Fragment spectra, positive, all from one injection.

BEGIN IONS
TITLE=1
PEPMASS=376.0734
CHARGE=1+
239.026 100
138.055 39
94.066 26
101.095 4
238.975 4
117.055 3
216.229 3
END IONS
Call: Unassigned. Eluted at 0.7 min.

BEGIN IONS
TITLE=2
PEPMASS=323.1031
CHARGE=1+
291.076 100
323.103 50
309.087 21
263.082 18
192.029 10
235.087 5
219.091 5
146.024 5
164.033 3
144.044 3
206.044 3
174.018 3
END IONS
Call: Ion C18H15N2O4+, likely [M+H]+ of C18H14N2O4; structure open. Eluted at 4.1 min.
Peak assignments: 323.103 = precursor | 309.087 = C17H13N2O4+ (loss of CH2) | 291.076 = C17H11N2O3+ (loss of CH4O) | 263.082 = C16H11N2O2+ (loss of C2H4O2) | 235.087 = C15H11N2O+ (loss of C3H4O3) | 219.091 = C15H11N2+ | 192.029 = C9H6NO4+

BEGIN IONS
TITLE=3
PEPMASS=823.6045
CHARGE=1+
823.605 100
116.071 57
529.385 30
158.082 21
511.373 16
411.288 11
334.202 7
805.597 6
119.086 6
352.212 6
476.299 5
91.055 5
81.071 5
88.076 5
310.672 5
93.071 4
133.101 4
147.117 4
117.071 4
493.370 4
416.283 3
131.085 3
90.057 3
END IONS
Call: Mass differences fit H2O to 805.597. Eluted at 4.9 min.

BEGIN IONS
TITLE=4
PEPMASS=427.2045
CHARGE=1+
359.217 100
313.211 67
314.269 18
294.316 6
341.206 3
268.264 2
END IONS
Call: Ranked ion formulas (unconfirmed): C18H32N2NaO8+, score 0.12. Eluted at 6.1 min.

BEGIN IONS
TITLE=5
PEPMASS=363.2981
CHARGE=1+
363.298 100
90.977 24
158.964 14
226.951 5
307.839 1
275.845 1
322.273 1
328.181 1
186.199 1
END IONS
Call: Composition C20H40N2NaO2+; not identified further. This ion alone may not settle the call. Eluted at 6.3 min.

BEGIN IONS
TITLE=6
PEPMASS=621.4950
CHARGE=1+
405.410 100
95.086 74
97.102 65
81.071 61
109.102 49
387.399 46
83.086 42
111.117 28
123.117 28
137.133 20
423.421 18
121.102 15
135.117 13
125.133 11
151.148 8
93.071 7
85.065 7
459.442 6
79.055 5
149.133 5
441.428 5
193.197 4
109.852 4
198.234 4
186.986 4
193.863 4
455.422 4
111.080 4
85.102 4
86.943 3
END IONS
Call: Composition C34H69O9+; not identified further. Likely class: Fatty Acyls. Eluted at 7.6 min.
Peak assignments: 459.442 = C28H59O4+ | 423.421 = C28H55O2+ | 151.148 = C11H19+ | 149.133 = C11H17+ | 137.133 = C10H17+ | 135.117 = C10H15+ | 125.133 = C9H17+ | 123.117 = C9H15+ | 121.102 = C9H13+ | 111.117 = C8H15+ | 109.102 = C8H13+ | 97.102 = C7H13+ | 95.086 = C7H11+ | 93.071 = C7H9+ | 85.065 = C5H9O+ | 83.086 = C6H11+ | 81.071 = C6H9+ | 79.055 = C6H7+

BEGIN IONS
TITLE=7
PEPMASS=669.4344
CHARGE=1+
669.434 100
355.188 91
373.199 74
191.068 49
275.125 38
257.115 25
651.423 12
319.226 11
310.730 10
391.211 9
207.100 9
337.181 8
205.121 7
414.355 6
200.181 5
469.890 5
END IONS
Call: Tentative composition C38H62NaO8+. Eluted at 7.7 min.
Peak assignments: 669.434 = precursor | 651.423 = C38H60NaO7+ (loss of H2O) | 373.199 = C20H30NaO5+ | 355.188 = C20H28NaO4+ | 337.181 = C22H25O3+ | 319.226 = C18H32NaO3+ | 257.115 = C14H18NaO3+ | 207.100 = C10H16NaO3+ | 205.121 = C11H18NaO2+ | 191.068 = C9H12NaO3+

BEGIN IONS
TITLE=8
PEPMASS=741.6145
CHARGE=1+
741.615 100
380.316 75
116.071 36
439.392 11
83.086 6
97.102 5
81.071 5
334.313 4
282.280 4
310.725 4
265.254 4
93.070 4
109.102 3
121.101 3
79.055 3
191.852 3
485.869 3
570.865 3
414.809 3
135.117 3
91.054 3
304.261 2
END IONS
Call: Ranked ion formulas (unconfirmed): C46H81N2O5+, score 0.19. Eluted at 9.2 min.

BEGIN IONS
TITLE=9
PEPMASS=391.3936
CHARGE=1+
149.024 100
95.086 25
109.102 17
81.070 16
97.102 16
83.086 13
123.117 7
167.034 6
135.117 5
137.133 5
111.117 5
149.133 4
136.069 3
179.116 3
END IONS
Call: No annotation. Eluted at 9.5 min.

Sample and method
Species: Stachytarpheta cayennensis
Instrument: Q Exactive
Preparation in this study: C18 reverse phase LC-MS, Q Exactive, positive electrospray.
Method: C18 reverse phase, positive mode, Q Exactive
Extract: methanol-water (4:1)
Material: plant
Latitude and longitude as deposited: 21.65 N, 158.07 W
Project: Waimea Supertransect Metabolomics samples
